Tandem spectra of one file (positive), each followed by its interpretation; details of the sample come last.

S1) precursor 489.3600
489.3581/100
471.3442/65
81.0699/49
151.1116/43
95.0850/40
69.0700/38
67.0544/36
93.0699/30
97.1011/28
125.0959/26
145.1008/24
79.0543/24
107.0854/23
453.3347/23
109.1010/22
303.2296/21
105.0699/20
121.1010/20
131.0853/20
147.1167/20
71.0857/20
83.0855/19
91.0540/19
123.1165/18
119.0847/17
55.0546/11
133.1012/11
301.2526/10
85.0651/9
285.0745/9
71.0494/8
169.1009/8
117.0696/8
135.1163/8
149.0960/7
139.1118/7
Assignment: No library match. Formula: undetermined. By mass alone: 169.1009 C13H13+, 151.1116 C10H15O+, 149.0960 C10H13O+, 147.1167 C11H15+, 145.1008 C11H13+, 139.1118 C9H15O+, 135.1163 C10H15+, 133.1012 C10H13+, 131.0853 C10H11+, 125.0959 C8H13O+, 123.1165 C9H15+, 121.1010 C9H13+, 117.0696 C9H9+, 109.1010 C8H13+, 107.0854 C8H11+, 105.0699 C8H9+, 97.1011 C7H13+, 95.0850 C7H11+, 93.0699 C7H9+, 91.0540 C7H7+, 85.0651 C5H9O+, 83.0855 C6H11+, 81.0699 C6H9+, 79.0543 C6H7+, 71.0857 C5H11+, 71.0494 C4H7O+, 69.0700 C5H9+, 67.0544 C5H7+, 55.0546 C4H7+. Possible markers: 91.0540 (benzyl or tropylium). tR 4.4 min.

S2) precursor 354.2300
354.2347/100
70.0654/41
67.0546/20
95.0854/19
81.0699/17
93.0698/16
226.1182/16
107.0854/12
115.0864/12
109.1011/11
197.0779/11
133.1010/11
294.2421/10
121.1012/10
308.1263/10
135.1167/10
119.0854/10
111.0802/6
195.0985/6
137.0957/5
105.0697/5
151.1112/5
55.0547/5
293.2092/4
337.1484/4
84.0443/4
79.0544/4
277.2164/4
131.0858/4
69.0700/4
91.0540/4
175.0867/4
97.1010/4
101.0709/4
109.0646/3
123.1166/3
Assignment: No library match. Ranked ion formulas (unconfirmed): C16H36NO5S+ (72% of fragment height). By mass alone: 137.0957 C9H13O+, 135.1167 C10H15+, 133.1010 C10H13+, 131.0858 C10H11+, 123.1166 C9H15+, 121.1012 C9H13+, 119.0854 C9H11+, 115.0864 C5H11N2O+, 111.0802 C7H11O+, 109.1011 C8H13+, 109.0646 C7H9O+, 107.0854 C8H11+, 105.0697 C8H9+, 101.0709 C4H9N2O+, 97.1010 C7H13+, 95.0854 C7H11+, 93.0698 C7H9+, 91.0540 C7H7+, 84.0443 C4H6NO+, 81.0699 C6H9+, 79.0544 C6H7+, 70.0654 C4H8N+, 69.0700 C5H9+, 67.0546 C5H7+, 55.0547 C4H7+. Possible markers: 70.0654 (proline immonium). tR 4.5 min.

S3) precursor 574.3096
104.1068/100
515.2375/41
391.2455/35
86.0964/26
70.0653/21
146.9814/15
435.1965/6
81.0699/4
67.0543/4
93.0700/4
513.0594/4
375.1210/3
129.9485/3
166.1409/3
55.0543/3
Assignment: Tentatively the lipid LPC 18:2;O2 (C26H50NO9P, [M+Na]+). Confidence 0.78. tR 4.5 min.
Assigned peaks: 70.0653 = C4H8N+; 81.0699 = C6H9+; 86.0964 = C5H12N+; 104.1068 = C5H14NO+; 146.9814 = C2H5NaO4P+; 391.2455 = C21H36NaO5+; 515.2375 = C23H41NaO9P+

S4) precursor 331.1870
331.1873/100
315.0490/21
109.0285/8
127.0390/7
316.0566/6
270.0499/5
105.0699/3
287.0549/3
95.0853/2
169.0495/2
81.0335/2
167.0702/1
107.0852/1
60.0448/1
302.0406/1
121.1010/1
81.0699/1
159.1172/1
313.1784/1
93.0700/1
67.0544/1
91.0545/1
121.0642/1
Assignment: Best ion formula, uncertain: C18H28NaO4+. Another ion of the same compound would help confirm this. tR 4.5 min.

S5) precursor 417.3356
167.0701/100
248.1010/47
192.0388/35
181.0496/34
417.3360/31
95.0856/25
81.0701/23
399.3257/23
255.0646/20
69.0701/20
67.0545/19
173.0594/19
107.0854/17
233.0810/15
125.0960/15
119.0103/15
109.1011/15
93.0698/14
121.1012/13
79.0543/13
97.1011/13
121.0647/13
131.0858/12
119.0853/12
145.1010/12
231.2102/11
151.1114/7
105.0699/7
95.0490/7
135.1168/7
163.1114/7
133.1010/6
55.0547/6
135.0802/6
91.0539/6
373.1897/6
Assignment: C27H45O3+; most likely C27H44O3 as [M+H]+. No structure assigned. Confidence 0.75. tR 4.5 min.
Assigned peaks: 55.0547 = C4H7+; 67.0545 = C5H7+; 69.0701 = C5H9+; 79.0543 = C6H7+; 81.0701 = C6H9+; 91.0539 = C7H7+; 93.0698 = C7H9+; 95.0490 = C6H7O+; 95.0856 = C7H11+; 97.1011 = C7H13+; 105.0699 = C8H9+; 107.0854 = C8H11+; 109.1011 = C8H13+; 119.0853 = C9H11+; 121.0647 = C8H9O+; 121.1012 = C9H13+; 125.0960 = C8H13O+; 131.0858 = C10H11+; 133.1010 = C10H13+; 135.0802 = C9H11O+; 135.1168 = C10H15+; 145.1010 = C11H13+; 151.1114 = C10H15O+; 163.1114 = C11H15O+; 167.0701 = C9H11O3+; 173.0594 = C11H9O2+; 231.2102 = C17H27+; 399.3257 = C27H43O2+; 417.3360 = precursor
Candidates for C27H44O3 [M+H]+, with the chance of each: Calcitriol, C=C1C(=CC=C2CCCC3(C)C2CCC3C(C)CCCC(C)(C)O)CC(O)CC1O (32%); Secalciferol, C=C1CCC(O)CC1=CC=C1CCCC2(C)C1CCC2C(C)CCC(O)C(C)(C)O (8%); Tacalcitol, C=C1C(=CC=C2CCCC3(C)C2CCC3C(C)CCC(O)C(C)C)CC(O)CC1O (7%); something else (53%)

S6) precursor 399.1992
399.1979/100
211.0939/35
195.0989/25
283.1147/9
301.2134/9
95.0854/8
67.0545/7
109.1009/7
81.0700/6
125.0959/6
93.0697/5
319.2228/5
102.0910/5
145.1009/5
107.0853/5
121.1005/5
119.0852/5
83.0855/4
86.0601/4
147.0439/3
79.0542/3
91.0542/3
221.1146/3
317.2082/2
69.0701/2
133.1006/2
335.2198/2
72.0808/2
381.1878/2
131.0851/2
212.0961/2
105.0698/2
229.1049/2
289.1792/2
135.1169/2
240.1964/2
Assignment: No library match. Formula: undetermined. By mass alone: 145.1009 C11H13+, 135.1169 C10H15+, 133.1006 C10H13+, 131.0851 C10H11+, 125.0959 C8H13O+, 121.1005 C9H13+, 119.0852 C9H11+, 109.1009 C8H13+, 107.0853 C8H11+, 105.0698 C8H9+, 102.0910 C5H12NO+, 95.0854 C7H11+, 93.0697 C7H9+, 91.0542 C7H7+, 86.0601 C4H8NO+, 83.0855 C6H11+, 81.0700 C6H9+, 79.0542 C6H7+, 72.0808 C4H10N+, 69.0701 C5H9+, 67.0545 C5H7+. tR 4.5 min.

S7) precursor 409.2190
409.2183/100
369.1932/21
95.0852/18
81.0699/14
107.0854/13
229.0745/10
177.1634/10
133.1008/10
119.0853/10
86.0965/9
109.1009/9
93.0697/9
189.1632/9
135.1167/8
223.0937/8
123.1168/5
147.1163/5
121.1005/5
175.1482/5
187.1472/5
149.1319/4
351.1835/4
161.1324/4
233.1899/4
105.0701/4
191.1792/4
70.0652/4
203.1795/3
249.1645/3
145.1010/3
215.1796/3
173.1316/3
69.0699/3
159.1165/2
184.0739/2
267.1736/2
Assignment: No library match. Formula: undetermined. By mass alone: 173.1316 C13H17+, 161.1324 C12H17+, 159.1165 C12H15+, 149.1319 C11H17+, 147.1163 C11H15+, 145.1010 C11H13+, 135.1167 C10H15+, 133.1008 C10H13+, 123.1168 C9H15+, 121.1005 C9H13+, 119.0853 C9H11+, 109.1009 C8H13+, 107.0854 C8H11+, 105.0701 C8H9+, 95.0852 C7H11+, 93.0697 C7H9+, 86.0965 C5H12N+, 81.0699 C6H9+, 70.0652 C4H8N+, 69.0699 C5H9+. Possible markers: 70.0652 (proline immonium). tR 4.5 min.

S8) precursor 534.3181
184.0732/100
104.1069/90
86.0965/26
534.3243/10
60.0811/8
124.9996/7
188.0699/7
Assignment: Likely the lipid PC 18:2 (C26H48NO8P, [M+H]+). Confidence 0.88. tR 4.4 min.
Assigned peaks: 60.0811 = C3H10N+; 86.0965 = C5H12N+; 104.1069 = C5H14NO+; 124.9996 = C2H6O4P+; 184.0732 = C5H15NO4P+; 188.0699 = C11H10NO2+; 534.3243 = precursor

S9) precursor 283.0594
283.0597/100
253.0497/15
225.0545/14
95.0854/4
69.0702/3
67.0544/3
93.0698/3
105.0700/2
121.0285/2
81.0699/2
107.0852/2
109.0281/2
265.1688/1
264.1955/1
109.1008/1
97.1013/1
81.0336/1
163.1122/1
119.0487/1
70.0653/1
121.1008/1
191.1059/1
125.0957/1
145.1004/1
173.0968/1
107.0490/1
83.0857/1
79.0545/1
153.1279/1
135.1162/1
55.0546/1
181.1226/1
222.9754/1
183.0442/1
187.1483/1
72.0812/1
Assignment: C16H11O5+; most likely C16H10O5 as [M+H]+. No structure assigned. Confidence 0.75. tR 4.5 min.
Assigned peaks: 81.0336 = C5H5O+; 109.0281 = C6H5O2+; 119.0487 = C8H7O+; 121.0285 = C7H5O2+; 183.0442 = C12H7O2+; 225.0545 = C14H9O3+; 253.0497 = C15H9O4+; 283.0597 = precursor

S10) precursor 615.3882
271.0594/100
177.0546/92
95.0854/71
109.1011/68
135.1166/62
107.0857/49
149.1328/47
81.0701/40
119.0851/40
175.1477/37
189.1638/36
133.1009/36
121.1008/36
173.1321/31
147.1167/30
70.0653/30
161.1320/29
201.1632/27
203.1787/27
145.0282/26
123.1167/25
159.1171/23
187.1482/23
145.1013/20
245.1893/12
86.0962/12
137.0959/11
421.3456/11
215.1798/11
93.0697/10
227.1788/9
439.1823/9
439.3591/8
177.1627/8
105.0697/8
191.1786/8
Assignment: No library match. Formula: undetermined. By mass alone: 173.1321 C13H17+, 161.1320 C12H17+, 159.1171 C12H15+, 149.1328 C11H17+, 147.1167 C11H15+, 145.1013 C11H13+, 137.0959 C9H13O+, 135.1166 C10H15+, 133.1009 C10H13+, 123.1167 C9H15+, 121.1008 C9H13+, 119.0851 C9H11+, 109.1011 C8H13+, 107.0857 C8H11+, 105.0697 C8H9+, 95.0854 C7H11+, 93.0697 C7H9+, 86.0962 C5H12N+, 81.0701 C6H9+, 70.0653 C4H8N+. Possible markers: 70.0653 (proline immonium). tR 4.5 min.

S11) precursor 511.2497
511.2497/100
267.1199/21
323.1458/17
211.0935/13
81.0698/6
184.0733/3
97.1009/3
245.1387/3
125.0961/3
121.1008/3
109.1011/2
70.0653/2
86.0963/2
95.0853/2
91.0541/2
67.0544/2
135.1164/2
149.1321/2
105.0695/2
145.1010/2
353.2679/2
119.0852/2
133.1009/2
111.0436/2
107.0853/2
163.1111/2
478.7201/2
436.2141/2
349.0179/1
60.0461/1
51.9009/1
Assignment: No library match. Formula: undetermined. By mass alone: 149.1321 C11H17+, 145.1010 C11H13+, 135.1164 C10H15+, 133.1009 C10H13+, 125.0961 C8H13O+, 121.1008 C9H13+, 119.0852 C9H11+, 109.1011 C8H13+, 107.0853 C8H11+, 105.0695 C8H9+, 97.1009 C7H13+, 95.0853 C7H11+, 91.0541 C7H7+, 86.0963 C5H12N+, 81.0698 C6H9+, 70.0653 C4H8N+, 67.0544 C5H7+. tR 4.5 min.

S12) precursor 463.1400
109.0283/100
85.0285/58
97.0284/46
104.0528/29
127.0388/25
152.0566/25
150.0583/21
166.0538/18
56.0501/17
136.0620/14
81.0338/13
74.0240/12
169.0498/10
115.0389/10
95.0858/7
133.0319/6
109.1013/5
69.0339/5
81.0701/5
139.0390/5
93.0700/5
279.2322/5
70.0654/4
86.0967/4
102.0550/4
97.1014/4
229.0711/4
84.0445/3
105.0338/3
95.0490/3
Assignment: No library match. Formula: undetermined. By mass alone: 139.0390 C7H7O3+, 127.0388 C6H7O3+, 115.0389 C5H7O3+, 109.1013 C8H13+, 109.0283 C6H5O2+, 97.0284 C5H5O2+, 95.0858 C7H11+, 93.0700 C7H9+, 85.0285 C4H5O2+, 81.0701 C6H9+, 81.0338 C5H5O+, 74.0240 C2H4NO2+, 69.0339 C4H5O+, 56.0501 C3H6N+. tR 4.5 min.

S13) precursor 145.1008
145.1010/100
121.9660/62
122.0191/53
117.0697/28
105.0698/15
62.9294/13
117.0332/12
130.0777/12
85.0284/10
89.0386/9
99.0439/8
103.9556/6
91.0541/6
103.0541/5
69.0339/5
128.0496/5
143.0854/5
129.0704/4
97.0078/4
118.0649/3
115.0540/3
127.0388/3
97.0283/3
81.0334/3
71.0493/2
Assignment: Best ion formula, uncertain: C11H13+. tR 4.5 min.

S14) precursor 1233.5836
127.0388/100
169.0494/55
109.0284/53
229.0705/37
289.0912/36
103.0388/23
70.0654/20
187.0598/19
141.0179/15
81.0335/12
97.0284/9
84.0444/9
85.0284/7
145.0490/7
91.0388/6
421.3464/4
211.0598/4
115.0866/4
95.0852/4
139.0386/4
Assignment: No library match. Formula: undetermined. By mass alone: 169.0494 C8H9O4+, 127.0388 C6H7O3+, 109.0284 C6H5O2+, 103.0388 C4H7O3+, 97.0284 C5H5O2+, 91.0388 C3H7O3+, 85.0284 C4H5O2+, 84.0444 C4H6NO+, 81.0335 C5H5O+, 70.0654 C4H8N+. Possible markers: 70.0654 (proline immonium). tR 4.4 min.

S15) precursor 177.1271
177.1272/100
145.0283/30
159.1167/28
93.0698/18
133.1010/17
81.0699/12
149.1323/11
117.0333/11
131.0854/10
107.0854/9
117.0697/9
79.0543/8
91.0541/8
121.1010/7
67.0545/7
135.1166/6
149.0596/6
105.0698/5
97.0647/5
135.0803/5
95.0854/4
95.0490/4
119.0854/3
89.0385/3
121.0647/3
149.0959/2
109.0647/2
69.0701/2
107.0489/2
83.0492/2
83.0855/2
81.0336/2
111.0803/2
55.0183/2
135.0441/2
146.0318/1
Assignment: Composition C12H17O+; not identified further. Confidence 1.00. tR 4.4 min.
Assigned peaks: 55.0183 = C3H3O+; 67.0545 = C5H7+; 69.0701 = C5H9+; 79.0543 = C6H7+; 81.0336 = C5H5O+; 81.0699 = C6H9+; 83.0492 = C5H7O+; 83.0855 = C6H11+; 89.0385 = C7H5+; 91.0541 = C7H7+; 93.0698 = C7H9+; 95.0490 = C6H7O+; 95.0854 = C7H11+; 97.0647 = C6H9O+; 105.0698 = C8H9+; 107.0489 = C7H7O+; 107.0854 = C8H11+; 109.0647 = C7H9O+; 111.0803 = C7H11O+; 117.0697 = C9H9+; 119.0854 = C9H11+; 121.0647 = C8H9O+; 121.1010 = C9H13+; 131.0854 = C10H11+; 133.1010 = C10H13+; 135.0803 = C9H11O+; 135.1166 = C10H15+; 149.0959 = C10H13O+; 149.1323 = C11H17+; 159.1167 = C12H15+; 177.1272 = precursor

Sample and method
Source given for the study: C57BL/6N
Mass spectrometer: Q Exactive
Material: control food
Extract: methanol-water (1:1)
Time: post stress
Method: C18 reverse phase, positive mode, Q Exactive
Latitude and longitude as deposited: 42.06 N, 87.67 W
Project: ONR Primary - Stool
Tags: sleep, GNPS, ONR, Stool, Metabolomics
MassIVE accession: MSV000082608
